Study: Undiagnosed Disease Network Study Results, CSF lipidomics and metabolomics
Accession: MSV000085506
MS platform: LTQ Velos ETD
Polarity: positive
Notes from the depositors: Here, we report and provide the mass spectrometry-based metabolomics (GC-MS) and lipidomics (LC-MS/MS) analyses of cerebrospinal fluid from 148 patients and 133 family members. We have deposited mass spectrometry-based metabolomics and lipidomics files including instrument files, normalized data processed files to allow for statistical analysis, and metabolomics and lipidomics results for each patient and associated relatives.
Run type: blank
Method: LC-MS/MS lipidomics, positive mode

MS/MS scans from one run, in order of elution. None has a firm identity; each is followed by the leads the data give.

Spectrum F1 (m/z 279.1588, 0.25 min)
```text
95.086 (I=32)
98.064 (I=23)
98.878 (I=25)
148.007 (I=26)
149.023 (I=999) <C8H5O3+>
158.995 (I=27)
172.183 (I=25)
220.969 (I=43)
229.923 (I=96)
239.920 (I=69)
270.793 (I=27)
```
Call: C16H23O4+; most likely C16H22O4 as [M+H]+. No structure assigned. This scan alone may not settle the call.
Ranked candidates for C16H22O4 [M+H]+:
Dibutyl phthalate, CCCCOC(=O)c1ccccc1C(=O)OCCCC: 0.30
Octyl hydrogen phthalate, CCCCCCCCOC(=O)c1ccccc1C(=O)O: 0.06
Diisobutyl phthalate, CC(C)COC(=O)c1ccccc1C(=O)OCC(C)C: 0.05
MEHP, CCCCC(CC)COC(=O)c1ccccc1C(=O)O: 0.04
none of these: 0.55

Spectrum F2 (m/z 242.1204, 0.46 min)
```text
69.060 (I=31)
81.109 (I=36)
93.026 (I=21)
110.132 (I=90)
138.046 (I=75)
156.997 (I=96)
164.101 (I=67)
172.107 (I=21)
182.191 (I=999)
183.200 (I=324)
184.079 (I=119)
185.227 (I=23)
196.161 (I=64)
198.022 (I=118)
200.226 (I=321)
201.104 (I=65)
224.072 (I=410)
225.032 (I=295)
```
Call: Tentative composition C12H20NO2S+. This scan alone may not settle the call. Much of the strong signal is not assigned to this ion.

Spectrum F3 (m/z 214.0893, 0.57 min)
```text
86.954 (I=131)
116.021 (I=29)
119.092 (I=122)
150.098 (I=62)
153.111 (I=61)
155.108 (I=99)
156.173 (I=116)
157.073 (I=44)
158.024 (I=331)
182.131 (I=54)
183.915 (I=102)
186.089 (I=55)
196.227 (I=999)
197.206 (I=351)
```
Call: Tentative composition C10H16NO2S+. This scan alone may not settle the call. Much of the strong signal is not assigned to this ion.

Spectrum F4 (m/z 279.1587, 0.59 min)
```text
95.085 (I=35)
103.083 (I=22)
104.873 (I=20)
128.001 (I=21)
149.023 (I=999) <C8H5O3+>
171.872 (I=21)
173.097 (I=26)
179.847 (I=23)
203.258 (I=26)
229.924 (I=53)
239.920 (I=33)
240.085 (I=21)
276.035 (I=21)
```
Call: C16H23O4+; most likely C16H22O4 as [M+H]+. No structure assigned. Likely class: Benzene and substituted derivatives.
Ranked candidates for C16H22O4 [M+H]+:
Dibutyl phthalate, CCCCOC(=O)c1ccccc1C(=O)OCCCC: 0.30
Diisobutyl phthalate, CC(C)COC(=O)c1ccccc1C(=O)OCC(C)C: 0.08
MEHP, CCCCC(CC)COC(=O)c1ccccc1C(=O)O: 0.05
Octyl hydrogen phthalate, CCCCCCCCOC(=O)c1ccccc1C(=O)O: 0.05
none of these: 0.52

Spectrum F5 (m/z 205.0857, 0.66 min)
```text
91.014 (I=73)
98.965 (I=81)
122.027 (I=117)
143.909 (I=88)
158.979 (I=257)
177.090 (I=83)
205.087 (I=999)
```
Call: Tentative composition C12H13O3+. This scan alone may not settle the call.

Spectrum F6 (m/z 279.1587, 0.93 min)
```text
95.085 (I=36)
98.953 (I=21)
109.102 (I=21)
149.023 (I=999) <C8H5O3+>
186.993 (I=23)
192.193 (I=21)
210.058 (I=21)
229.924 (I=36)
239.922 (I=43)
261.222 (I=24)
```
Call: C16H23O4+; most likely C16H22O4 as [M+H]+. No structure assigned. Likely class: Benzene and substituted derivatives.
Ranked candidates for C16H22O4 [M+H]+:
Dibutyl phthalate, CCCCOC(=O)c1ccccc1C(=O)OCCCC: 0.30
Diisobutyl phthalate, CC(C)COC(=O)c1ccccc1C(=O)OCC(C)C: 0.08
MEHP, CCCCC(CC)COC(=O)c1ccccc1C(=O)O: 0.05
Octyl hydrogen phthalate, CCCCCCCCOC(=O)c1ccccc1C(=O)O: 0.05
none of these: 0.52

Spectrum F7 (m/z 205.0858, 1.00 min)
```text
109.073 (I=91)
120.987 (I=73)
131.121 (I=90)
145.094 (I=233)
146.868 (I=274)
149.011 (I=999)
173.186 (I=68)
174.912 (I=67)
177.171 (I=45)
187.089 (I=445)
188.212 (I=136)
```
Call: Tentative composition C12H13O3+. Possibly formed in the source. Much of the strong signal is not assigned to this ion.

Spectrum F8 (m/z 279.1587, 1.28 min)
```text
95.085 (I=26)
109.100 (I=27)
149.023 (I=999) <C8H5O3+>
229.923 (I=22)
239.921 (I=29)
261.218 (I=41)
```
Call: C16H23O4+; most likely C16H22O4 as [M+H]+. No structure assigned. Likely class: Benzene and substituted derivatives.
Ranked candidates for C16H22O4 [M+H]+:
Dibutyl phthalate, CCCCOC(=O)c1ccccc1C(=O)OCCCC: 0.30
Diisobutyl phthalate, CC(C)COC(=O)c1ccccc1C(=O)OCC(C)C: 0.08
MEHP, CCCCC(CC)COC(=O)c1ccccc1C(=O)O: 0.05
Octyl hydrogen phthalate, CCCCCCCCOC(=O)c1ccccc1C(=O)O: 0.05
none of these: 0.52

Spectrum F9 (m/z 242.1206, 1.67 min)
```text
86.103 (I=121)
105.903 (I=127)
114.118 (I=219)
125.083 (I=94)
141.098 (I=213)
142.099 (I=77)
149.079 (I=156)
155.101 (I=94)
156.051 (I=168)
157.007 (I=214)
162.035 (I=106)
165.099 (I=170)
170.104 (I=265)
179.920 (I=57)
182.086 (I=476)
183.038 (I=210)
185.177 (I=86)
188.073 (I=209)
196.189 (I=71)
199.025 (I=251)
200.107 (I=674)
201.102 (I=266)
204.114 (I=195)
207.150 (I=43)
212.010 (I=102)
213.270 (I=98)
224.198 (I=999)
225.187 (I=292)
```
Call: Tentative composition C12H20NO2S+. This scan alone may not settle the call. Much of the strong signal is not assigned to this ion.

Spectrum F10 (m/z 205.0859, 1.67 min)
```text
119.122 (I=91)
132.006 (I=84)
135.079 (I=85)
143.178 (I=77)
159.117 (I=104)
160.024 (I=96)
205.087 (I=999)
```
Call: Tentative composition C12H13O3+. This scan alone may not settle the call.

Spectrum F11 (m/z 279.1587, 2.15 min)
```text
149.023 (I=999) <C8H5O3+>
158.912 (I=55)
180.894 (I=91)
198.896 (I=222)
229.925 (I=26)
```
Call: C16H23O4+; most likely C16H22O4 as [M+H]+. No structure assigned. Likely class: Benzene and substituted derivatives.
Ranked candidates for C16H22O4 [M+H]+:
Diisobutyl phthalate, CC(C)COC(=O)c1ccccc1C(=O)OCC(C)C: 0.11
Octyl hydrogen phthalate, CCCCCCCCOC(=O)c1ccccc1C(=O)O: 0.05
Dibutyl phthalate, CCCCOC(=O)c1ccccc1C(=O)OCCCC: 0.04
none of these: 0.80

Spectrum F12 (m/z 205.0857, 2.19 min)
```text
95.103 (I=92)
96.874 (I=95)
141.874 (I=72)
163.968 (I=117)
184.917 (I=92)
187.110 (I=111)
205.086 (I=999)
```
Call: Tentative composition C12H13O3+. This scan alone may not settle the call.

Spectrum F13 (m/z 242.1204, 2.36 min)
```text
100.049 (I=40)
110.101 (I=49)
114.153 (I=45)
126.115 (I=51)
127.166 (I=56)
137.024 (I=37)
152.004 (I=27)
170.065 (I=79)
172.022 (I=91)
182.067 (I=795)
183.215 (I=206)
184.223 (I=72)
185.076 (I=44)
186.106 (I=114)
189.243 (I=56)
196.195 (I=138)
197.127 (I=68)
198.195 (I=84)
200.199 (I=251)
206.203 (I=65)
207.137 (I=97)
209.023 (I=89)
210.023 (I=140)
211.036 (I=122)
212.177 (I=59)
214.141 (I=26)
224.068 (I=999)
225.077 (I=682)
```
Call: Tentative composition C12H20NO2S+. This scan alone may not settle the call. Much of the strong signal is not assigned to this ion.

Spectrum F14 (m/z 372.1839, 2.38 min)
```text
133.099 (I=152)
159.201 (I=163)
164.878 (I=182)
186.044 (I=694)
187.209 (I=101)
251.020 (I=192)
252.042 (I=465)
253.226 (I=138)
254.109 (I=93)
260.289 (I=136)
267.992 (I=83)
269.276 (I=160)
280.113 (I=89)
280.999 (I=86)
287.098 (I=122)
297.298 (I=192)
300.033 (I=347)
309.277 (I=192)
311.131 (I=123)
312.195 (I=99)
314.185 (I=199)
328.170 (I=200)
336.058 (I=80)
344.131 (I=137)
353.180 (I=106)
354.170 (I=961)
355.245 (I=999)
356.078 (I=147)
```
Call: Tentative composition C21H26NO5+. This scan alone may not settle the call.

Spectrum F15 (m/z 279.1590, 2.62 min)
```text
149.023 (I=999) <C8H5O3+>
220.971 (I=45)
```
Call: C16H23O4+; most likely C16H22O4 as [M+H]+. No structure assigned.
Ranked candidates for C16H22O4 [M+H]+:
Dibutyl phthalate, CCCCOC(=O)c1ccccc1C(=O)OCCCC: 0.30
Diisobutyl phthalate, CC(C)COC(=O)c1ccccc1C(=O)OCC(C)C: 0.11
MEHP, CCCCC(CC)COC(=O)c1ccccc1C(=O)O: 0.07
Octyl hydrogen phthalate, CCCCCCCCOC(=O)c1ccccc1C(=O)O: 0.05
none of these: 0.47

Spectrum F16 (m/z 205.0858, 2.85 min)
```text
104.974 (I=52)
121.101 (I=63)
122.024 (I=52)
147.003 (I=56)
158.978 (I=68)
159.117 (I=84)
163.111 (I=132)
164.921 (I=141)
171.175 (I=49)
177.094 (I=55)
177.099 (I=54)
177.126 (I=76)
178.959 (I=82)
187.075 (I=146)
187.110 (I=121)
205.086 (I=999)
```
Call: Tentative composition C12H13O3+. This scan alone may not settle the call.

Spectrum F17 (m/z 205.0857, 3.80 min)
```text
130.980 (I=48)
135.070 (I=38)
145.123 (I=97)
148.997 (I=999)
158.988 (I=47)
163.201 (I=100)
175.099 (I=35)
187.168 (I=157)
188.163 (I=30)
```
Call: Tentative composition C12H13O3+. This scan alone may not settle the call. Much of the strong signal is not assigned to this ion.

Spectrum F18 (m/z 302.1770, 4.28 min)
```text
138.078 (I=71) <C5H8N5+>
145.101 (I=282) <C11H13+>
158.084 (I=999) <C5H9FN5+>
302.177 (I=229) <precursor>
```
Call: C16H21FN5+; most likely C16H20FN5 as [M+H]+. No structure assigned.
Ranked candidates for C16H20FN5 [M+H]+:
Indaziflam, Cc1ccc2c(c1)C(Nc1nc(N)nc(C(C)F)n1)C(C)C2: 0.31
none of these: 0.69

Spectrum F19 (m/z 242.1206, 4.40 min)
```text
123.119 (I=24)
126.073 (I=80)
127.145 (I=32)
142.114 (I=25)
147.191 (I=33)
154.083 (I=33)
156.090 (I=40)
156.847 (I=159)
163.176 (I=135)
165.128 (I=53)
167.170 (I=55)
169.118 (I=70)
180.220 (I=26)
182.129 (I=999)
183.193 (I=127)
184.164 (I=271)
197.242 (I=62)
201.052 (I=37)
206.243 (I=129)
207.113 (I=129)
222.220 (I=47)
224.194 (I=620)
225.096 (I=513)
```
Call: Tentative composition C12H20NO2S+.
